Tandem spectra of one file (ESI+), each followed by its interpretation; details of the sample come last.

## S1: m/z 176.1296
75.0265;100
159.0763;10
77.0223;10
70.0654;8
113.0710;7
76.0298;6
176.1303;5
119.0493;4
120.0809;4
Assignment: Ion formula probably C8H19N2S+. What was isolated is the M+1 isotope of that ion. Retention time: 69 s.

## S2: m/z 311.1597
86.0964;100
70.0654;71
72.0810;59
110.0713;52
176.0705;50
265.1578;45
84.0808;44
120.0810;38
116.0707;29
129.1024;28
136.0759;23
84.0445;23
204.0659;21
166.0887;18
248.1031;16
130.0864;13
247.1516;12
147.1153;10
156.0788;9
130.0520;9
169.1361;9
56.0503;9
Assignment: Ion formula probably C15H23N2O5+. The call may need more than this one scan. Retention time: 123 s.
Peak formulas, by exact mass: 248.1031: C14H16O4+•; 176.0705: C10H10NO2+ loss of C5H13NO3; 136.0759: C8H10NO+ loss of C7H13NO4; 130.0864: C6H12NO2+ loss of C9H11NO3; 129.1024: C6H13N2O+ loss of C9H10O4; 120.0810: C8H10N+ loss of C7H13NO5; 116.0707: C5H10NO2+ loss of C10H13NO3; 86.0964: C5H12N+; 84.0808: C5H10N+; 84.0445: C4H6NO+; 72.0810: C4H10N+; 70.0654: C4H8N+; 56.0503: C3H6N+

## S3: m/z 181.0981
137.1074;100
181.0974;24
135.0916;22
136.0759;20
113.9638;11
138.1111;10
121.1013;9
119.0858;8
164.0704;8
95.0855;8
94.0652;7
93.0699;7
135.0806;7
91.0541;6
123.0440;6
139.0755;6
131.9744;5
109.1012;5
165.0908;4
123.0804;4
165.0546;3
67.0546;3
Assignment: Composition C9H13N2O2+; not identified further. This scan alone may not settle the call. Retention time: 128 s.
Peak formulas, by exact mass: 181.0974: C9H13N2O2+ (precursor); 164.0704: C9H10NO2+ loss of NH3; 139.0755: C8H11O2+ loss of CH2N2; 137.1074: C8H13N2+ loss of CO2; 136.0759: C8H10NO+ loss of CH3NO; 135.0916: C8H11N2+ loss of CH2O2; 123.0804: C8H11O+ loss of CH2N2O; 123.0440: C7H7O2+ loss of C2H6N2; 109.1012: C8H13+ loss of CN2O2; 95.0855: C7H11+ loss of C2H2N2O2; 94.0652: C6H8N+ loss of C3H5NO2; 93.0699: C7H9+ loss of C2H4N2O2; 91.0541: C7H7+ loss of C2H6N2O2

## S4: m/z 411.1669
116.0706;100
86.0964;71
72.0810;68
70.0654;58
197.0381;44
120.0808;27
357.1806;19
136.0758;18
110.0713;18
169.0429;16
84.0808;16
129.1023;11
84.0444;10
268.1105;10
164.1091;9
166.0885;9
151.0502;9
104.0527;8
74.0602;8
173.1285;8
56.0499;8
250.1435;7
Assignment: Low-mass fragments fit 120.0808 C8H10N+, 116.0706 C5H10NO2+, 86.0964 C5H12N+, 84.0808 C5H10N+, 84.0444 C4H6NO+, 74.0602 C3H8NO+, 72.0810 C4H10N+, 70.0654 C4H8N+, 56.0499 C3H6N+. Possible markers: 120.0808 (phenylalanine immonium), 86.0964 (leucine or isoleucine immonium), 84.0808 (lysine or pipecolate immonium). Retention time: 138 s.

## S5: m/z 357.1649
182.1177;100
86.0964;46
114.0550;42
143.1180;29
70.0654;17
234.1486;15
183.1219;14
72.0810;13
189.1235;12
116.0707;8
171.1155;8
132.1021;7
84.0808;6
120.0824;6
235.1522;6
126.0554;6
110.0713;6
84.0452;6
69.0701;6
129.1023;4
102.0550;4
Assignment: Low-mass fragments fit 116.0707 C5H10NO2+, 114.0550 C5H8NO2+, 86.0964 C5H12N+, 84.0808 C5H10N+, 84.0452 C4H6NO+, 72.0810 C4H10N+, 70.0654 C4H8N+, 69.0701 C5H9+. Possible markers: 86.0964 (leucine or isoleucine immonium), 70.0654 (proline immonium). Retention time: 147 s.

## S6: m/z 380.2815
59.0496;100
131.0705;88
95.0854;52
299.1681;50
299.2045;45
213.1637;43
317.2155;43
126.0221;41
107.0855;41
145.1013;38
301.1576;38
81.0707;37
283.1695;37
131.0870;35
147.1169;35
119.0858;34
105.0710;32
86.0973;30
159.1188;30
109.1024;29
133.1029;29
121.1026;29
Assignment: Ion formula probably C22H38NO4+. Much of the strong signal is not assigned to this ion. Retention time: 197 s.

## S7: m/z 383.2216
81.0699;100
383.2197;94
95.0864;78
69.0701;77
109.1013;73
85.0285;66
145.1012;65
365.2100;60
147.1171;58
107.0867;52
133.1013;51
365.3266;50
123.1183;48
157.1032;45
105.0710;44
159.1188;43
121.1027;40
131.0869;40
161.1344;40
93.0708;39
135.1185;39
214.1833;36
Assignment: Tentatively Iloprost, CC#CCC(C)C(O)C=CC1C(O)CC2CC(=CCCCC(=O)O)CC21 or a related isomer (C22H32O4, [M+Na]+). This scan alone may not settle the call. Retention time: 284 s.
Peak formulas, by exact mass: 383.2197: C22H32NaO4+ (precursor); 365.2100: C22H30NaO3+ loss of H2O; 147.1171: C11H15+; 145.1012: C11H13+; 133.1013: C10H13+; 109.1013: C8H13+; 107.0867: C8H11+; 105.0710: C8H9+; 95.0864: C7H11+; 93.0708: C7H9+; 85.0285: C4H5O2+; 81.0699: C6H9+; 69.0701: C5H9+
Candidates for C22H32O4 [M+Na]+, with the chance of each: 0.36 Iloprost, CC#CCC(C)C(O)C=CC1C(O)CC2CC(=CCCCC(=O)O)CC21; 0.10 CC12CCC(O)CC1=CCC1C2CCC2(C)C1CCC2(O)C=CC(=O)O; 0.03 CC1(O)C(=O)OC2CC3C4CC=C5CC(O)CCC5(C)C4CCC3(C)C21; 0.51 other

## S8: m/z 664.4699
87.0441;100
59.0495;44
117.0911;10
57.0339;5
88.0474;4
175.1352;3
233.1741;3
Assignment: Low-mass fragments fit 87.0441 C4H7O2+, 59.0495 C3H7O+. Formula candidates: C38H67NO6P+ (90% of fragment height). Retention time: 361 s.

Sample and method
Species: Mus musculus
Mass spectrometer: Q-Exactive
Preparation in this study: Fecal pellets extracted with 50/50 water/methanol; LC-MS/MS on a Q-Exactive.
Setting: In chamber
Treatment: intermittent hypoxia (IHH)
Time: collection 15
Dose: 8 weeks
Cage: 2
Medium: high-fat diet
Genotype: LDLR knockout
Extract: 50/50 water/methanol
Material: feces
Latitude and longitude as deposited: 32.84 N, 117.26 W
Title: Mouse Fecal Metabolites
Tags: Mouse, Fecal, Feces
